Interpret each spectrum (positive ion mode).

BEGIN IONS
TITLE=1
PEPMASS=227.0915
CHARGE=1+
55.0184 4 C3H3O+ (loss of C8H12O4)
73.0287 41 C3H5O2+ (loss of C8H10O3)
95.0492 4 C6H7O+ (loss of C5H8O4)
123.0441 11 C7H7O2+ (loss of C4H8O3)
140.0468 45 C7H8O3+•
155.0704 85 C8H11O3+ (*c1cc(OC)c(O)c(OC)c1)
156.0739 2
167.0703 4 C9H11O3+ (loss of C2H4O2)
171.0654 3
173.0812 3
179.0703 3
181.0497 100 C9H9O4+ (loss of C2H6O)
182.0530 2
209.0810 29 C11H13O4+ (loss of H2O)
227.0917 19 C11H15O5+ precursor
END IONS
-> [M+H]+ of C11H14O5, probably COc1cc(C(=O)CCO)cc(OC)c1O. Likely class: Organooxygen compounds. Retention 118 s.
Structure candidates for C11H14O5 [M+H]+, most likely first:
  0.73 COc1cc(C(=O)CCO)cc(OC)c1O
  0.27 not listed

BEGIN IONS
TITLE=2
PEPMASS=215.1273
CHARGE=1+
71.0495 43 C4H7O+ (loss of C7H12O3)
81.0701 79 C6H9+ (loss of C5H10O4)
95.0856 60 C7H11+ (loss of C4H8O4)
109.0649 37 C7H9O+ (loss of C4H10O3)
109.1012 23 C8H13+ (loss of C3H6O4)
123.0804 64 C8H11O+ (loss of C3H8O3)
127.1119 67 C8H15O+ (loss of C3H4O3)
133.1012 27 C10H13+ (loss of CH6O4)
137.0962 25 C9H13O+ (loss of C2H6O3)
151.0756 98 C9H11O2+ (loss of C2H8O2)
151.1118 30 C10H15O+ (loss of CH2O2 + H2O)
155.1068 90 C9H15O2+ (loss of C2H4O2)
160.0386 25
179.0704 100
179.1062 46 C11H15O2+ (loss of 2 H2O)
181.0865 32 C10H13O3+ (loss of CH6O)
197.1174 46 C11H17O3+ (loss of H2O)
215.1252 49
END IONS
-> Ion C11H19O4+, likely [M+H]+ of C11H18O4; structure open. Retention 117 s.

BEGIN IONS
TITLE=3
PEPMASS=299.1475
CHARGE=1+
59.0497 4
81.0702 4 C6H9+
87.0442 100 C4H7O2+
88.0476 7
89.0598 10 C4H9O2+
93.0700 4
95.0492 8 C6H7O+
95.0856 4
99.0441 14 C5H7O2+
109.0650 8 C7H9O+ (loss of C6H15NaO5)
123.0416 7 C5H8NaO2+ (loss of C8H16O4)
123.0807 5 C8H11O+ (loss of C5H13NaO5)
133.0863 5 C6H13O3+ (loss of C7H11NaO3)
165.0914 4
181.0860 7 C10H13O3+ (loss of C3H11NaO3)
263.1274 5
281.1344 9
299.1470 52 C13H24NaO6+ precursor
END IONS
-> Best ion formula, uncertain: C13H24NaO6+. This scan alone may not settle the call. Retention 117 s.

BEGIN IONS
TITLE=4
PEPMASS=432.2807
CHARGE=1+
87.0442 5 C4H7O2+
89.0598 100 C4H9O2+ (*CCOCCO)
133.0860 63 C6H13O3+ (*CCOCCOCCO)
177.1122 17 C8H17O4+ (*CCOCCOCCOCCO)
221.1386 3
415.2540 14 C18H39O10+ (loss of NH3)
END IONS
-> [M+NH4]+ of C18H38O10, probably Nonaethylene glycol, OCCOCCOCCOCCOCCOCCOCCOCCOCCO. Likely class: Organooxygen compounds. Retention 128 s.
Structure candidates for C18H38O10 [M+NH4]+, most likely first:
  0.88 Nonaethylene glycol, OCCOCCOCCOCCOCCOCCOCCOCCOCCO
  0.12 not listed

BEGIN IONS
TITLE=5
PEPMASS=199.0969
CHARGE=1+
74.0968 49
93.0700 65 C7H9+ (loss of C3H6O4)
95.0493 83 C6H7O+ (loss of C4H8O3)
97.0650 38 C6H9O+ (loss of C4H6O3)
99.0442 47 C5H7O2+ (loss of C5H8O2)
107.0856 26 C8H11+ (loss of C2H4O4)
111.0806 100 C7H11O+ (loss of C3H4O3)
123.0806 29 C8H11O+ (loss of C2H4O3)
128.9510 39
135.0806 71 C9H11O+ (loss of CH2O2 + H2O)
139.0755 57 C8H11O2+ (loss of C2H4O2)
140.0470 57 C7H8O3+•
146.9615 26
153.0913 34 C9H13O2+ (loss of CH2O2)
163.0756 51 C10H11O2+ (loss of 2 H2O)
181.0863 74 C10H13O3+ (loss of H2O)
181.1222 31
199.0966 30 C10H15O4+ precursor
END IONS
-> Ion C10H15O4+, likely [M+H]+ of C10H14O4; structure open. Retention 103 s.

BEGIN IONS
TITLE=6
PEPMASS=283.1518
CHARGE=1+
89.0599 10 C4H9O2+ (loss of C9H15NaO3)
93.0701 2 C7H9+ (loss of C6H15NaO5)
95.0491 4 C6H7O+ (loss of C7H17NaO4)
99.0442 8 C5H7O2+ (loss of C8H17NaO3)
101.0599 5 C5H9O2+ (loss of C8H15NaO3)
109.0650 3 C7H9O+ (loss of C6H15NaO4)
123.0418 3 C5H8NaO2+ (loss of C8H16O3)
133.0862 4 C6H13O3+ (loss of C7H11NaO2)
201.0438 3
205.1224 2 C13H17O2+ (loss of H7NaO3)
219.0539 2
241.0164 2
243.0546 3
247.1327 3
259.0265 2
261.0648 3
265.1415 16 C13H22NaO4+ (loss of H2O)
283.1511 100 C13H24NaO5+ precursor
END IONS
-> Best ion formula, uncertain: C13H24NaO5+. This scan alone may not settle the call. Retention 111 s.

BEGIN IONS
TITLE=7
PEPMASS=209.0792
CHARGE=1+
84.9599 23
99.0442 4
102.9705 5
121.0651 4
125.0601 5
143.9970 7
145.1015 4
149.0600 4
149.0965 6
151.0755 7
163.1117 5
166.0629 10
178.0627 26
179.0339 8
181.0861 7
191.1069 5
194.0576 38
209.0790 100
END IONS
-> Low-mass fragments fit 149.0965 C10H13O+, 125.0601 C7H9O2+, 121.0651 C8H9O+, 99.0442 C5H7O2+. Formula: undetermined. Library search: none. Retention 108 s.

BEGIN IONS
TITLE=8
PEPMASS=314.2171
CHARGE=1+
59.0497 67 C3H7O+
89.0598 79 C4H9O2+
95.0491 8 C6H7O+
99.0440 8 C5H7O2+
101.0597 16 C5H9O2+
103.0754 100 C5H11O2+ (*CCOCCOC)
109.0650 9 C7H9O+
111.0805 6 C7H11O+
123.0424 11
123.0804 6 C8H11O+ (loss of C5H21NO6)
125.0599 6 C7H9O2+ (loss of C6H23NO5)
133.0861 52 C6H13O3+ (loss of C7H19NO4)
147.1017 32 C7H15O3+ (*CCOCCOCCOC)
153.0548 7 C8H9O3+ (loss of C5H23NO4)
153.0911 6 C9H13O2+ (loss of C4H19NO5)
177.1121 10
181.0496 12
297.1906 48 C13H29O7+ (loss of NH3)
END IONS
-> [M+NH4]+ of C13H28O7, probably hexaethylene glycol monomethyl ether, COCCOCCOCCOCCOCCOCCO. Likely class: Organooxygen compounds. Retention 121 s.
Structure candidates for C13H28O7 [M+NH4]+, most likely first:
  0.76 hexaethylene glycol monomethyl ether, COCCOCCOCCOCCOCCOCCO
  0.24 not listed

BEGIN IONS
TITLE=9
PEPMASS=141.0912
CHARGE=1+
56.9654 28
67.0547 18 C5H7+ (loss of C3H6O2)
69.0703 34 C5H9+ (loss of C3H4O2)
71.0496 15 C4H7O+ (loss of C4H6O)
72.9376 11
74.0968 16
81.0702 27 C6H9+ (loss of C2H4O2)
95.0493 20 C6H7O+ (loss of C2H6O)
95.0857 56 C7H11+ (loss of CH2O2)
97.0650 100 C6H9O+ (loss of C2H4O)
97.9914 19
113.0360 23
113.0962 17 C7H13O+ (loss of CO)
113.9638 33
116.0021 11
123.0806 17 C8H11O+ (loss of H2O)
131.9744 18
141.0910 12 C8H13O2+ precursor
END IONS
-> Ion C8H13O2+, likely [M+H]+ of C8H12O2; structure open. Retention 105 s.

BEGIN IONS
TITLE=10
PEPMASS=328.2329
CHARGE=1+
89.0599 100 C4H9O2+
133.0861 71 C6H13O3+ (loss of C8H21NO4)
177.1126 23 C8H17O4+ (loss of C6H17NO3)
195.1228 4 C8H19O5+ (loss of C6H15NO2)
239.1498 5 C10H23O6+ (loss of C4H11NO)
283.1750 77 C12H27O7+ (loss of C2H7N)
284.1791 4
328.2359 5 C14H34NO7+ precursor
END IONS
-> [M+NH4]+ of C14H30O7; best candidate, uncertain: CCOCCOCCOCCOCCOCCOCCO. Likely class: Organooxygen compounds. Retention 96 s.
Structure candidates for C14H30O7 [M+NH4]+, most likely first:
  0.63 CCOCCOCCOCCOCCOCCOCCO
  0.37 not listed

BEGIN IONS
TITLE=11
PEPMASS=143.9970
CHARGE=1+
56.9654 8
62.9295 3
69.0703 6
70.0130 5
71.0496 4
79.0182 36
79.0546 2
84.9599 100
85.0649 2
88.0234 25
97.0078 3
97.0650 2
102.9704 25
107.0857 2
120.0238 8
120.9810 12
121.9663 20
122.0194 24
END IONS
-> Reads as inorganic or metal-containing ion. This scan alone may not settle the call. Retention 101 s.

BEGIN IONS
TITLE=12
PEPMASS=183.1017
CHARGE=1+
93.0700 26 C7H9+ (loss of C3H6O3)
95.0493 19 C6H7O+ (loss of C4H8O2)
95.0856 33 C7H11+ (loss of C3H4O3)
97.0649 26 C6H9O+ (loss of C4H6O2)
99.0442 47 C5H7O2+ (loss of C5H8O)
113.9638 100
119.0856 19 C9H11+ (loss of CH2O2 + H2O)
123.0443 20 C7H7O2+ (loss of C3H8O)
123.0806 52 C8H11O+ (loss of C2H4O2)
125.0598 62 C7H9O2+ (loss of C3H6O)
131.9744 48
133.0285 15
137.0962 43 C9H13O+ (loss of CH2O2)
141.9588 15
147.0806 20 C10H11O+ (loss of 2 H2O)
159.9694 23
165.0913 58 C10H13O2+ (loss of H2O)
183.1021 29 C10H15O3+ precursor
END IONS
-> Ion C10H15O3+, likely [M+H]+ of C10H14O3; structure open. Retention 122 s.

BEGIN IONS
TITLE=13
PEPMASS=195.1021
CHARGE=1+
56.9652 27
69.0339 30 C4H5O+ (loss of C7H10O2)
81.0701 26 C6H9+ (loss of C5H6O3)
93.0701 50 C7H9+ (loss of C4H6O3)
99.0443 31 C5H7O2+ (loss of C6H8O)
107.0857 48 C8H11+ (loss of C3H4O3)
109.0648 33 C7H9O+ (loss of C4H6O2)
131.0361 73
131.0855 34 C10H11+ (loss of CH2O2 + H2O)
135.0442 42 C8H7O2+ (loss of C3H8O)
135.0805 100 C9H11O+ (loss of C2H4O2)
137.0962 26 C9H13O+ (loss of C2H2O2)
140.0413 40
149.0963 60 C10H13O+ (loss of CH2O2)
153.0912 28 C9H13O2+ (loss of C2H2O)
159.0806 27 C11H11O+ (loss of 2 H2O)
177.0911 52 C11H13O2+ (loss of H2O)
195.1016 83 C11H15O3+ precursor
END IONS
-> Ion C11H15O3+, likely [M+H]+ of C11H14O3; structure open. Retention 123 s.

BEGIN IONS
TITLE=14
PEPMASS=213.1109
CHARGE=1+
93.0699 26 C7H9+ (loss of C2H9NaO4)
95.0494 19 C6H7O+ (loss of C3H11NaO3)
95.0858 18 C7H11+ (loss of C2H7NaO4)
99.0441 22 C5H7O2+ (loss of C4H11NaO2)
107.0856 33 C8H11+ (loss of CH7NaO4)
109.0651 27 C7H9O+ (loss of C2H9NaO3)
125.0599 34 C7H9O2+ (loss of C2H9NaO2)
125.0961 23 C8H13O+ (loss of CH5NaO3)
135.0807 41 C9H11O+ (loss of H7NaO3)
149.0964 32
151.0392 28
153.0914 60 C9H13O2+ (loss of H5NaO2)
167.0341 21
167.0702 28
167.1070 19
177.0913 19
195.1020 43
213.1102 100 C9H18NaO4+ precursor
END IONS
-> Best ion formula, uncertain: C9H18NaO4+. The call may need more than this one scan. Retention 90 s.

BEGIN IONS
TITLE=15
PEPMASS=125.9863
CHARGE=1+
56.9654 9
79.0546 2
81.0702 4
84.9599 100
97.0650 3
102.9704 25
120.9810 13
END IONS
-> Reads as calcium adduct ion (CaC3H4NO2+). Retention 87 s.

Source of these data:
Organism or sample type: Homo sapiens
MS platform: Q Exactive
Material: arm skin
Extract: ethanol-water (9:1)
Method: C18 positive ESI, Q Exactive
Clinical group: healthy
Project: Amerindians UrbanizationGradient
